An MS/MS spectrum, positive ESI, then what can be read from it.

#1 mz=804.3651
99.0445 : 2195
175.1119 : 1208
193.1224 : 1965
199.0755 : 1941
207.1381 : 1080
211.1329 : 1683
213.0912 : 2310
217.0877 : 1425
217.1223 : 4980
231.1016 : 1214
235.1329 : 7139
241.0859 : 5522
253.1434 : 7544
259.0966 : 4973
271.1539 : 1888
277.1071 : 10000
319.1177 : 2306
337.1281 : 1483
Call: Ion C37H58NO18+, likely [M+NH4]+ of C37H54O18; structure open. This ion alone may not settle the call. Estimated probability 0.78. RT 5.6 min.
Peaks: 99.0445 C5H7O2+; 175.1119 C12H15O+; 193.1224 C12H17O2+; 199.0755 C13H11O2+; 207.1381 C13H19O2+; 211.1329 C12H19O3+; 213.0912 C14H13O2+; 217.0877 C16H11N+•; 217.1223 C14H17O2+; 231.1016 C14H15O3+; 235.1329 C14H19O3+; 241.0859 C15H13O3+; 253.1434 C14H21O4+; 259.0966 C15H15O4+; 271.1539 C14H23O5+; 277.1071 C15H17O5+; 319.1177 C17H19O6+; 337.1281 C17H21O7+

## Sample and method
Source: Stokesia
Instrument: Orbitrap Fusion
Material: leaf
Setting: botanical garden, adult live plants
Study: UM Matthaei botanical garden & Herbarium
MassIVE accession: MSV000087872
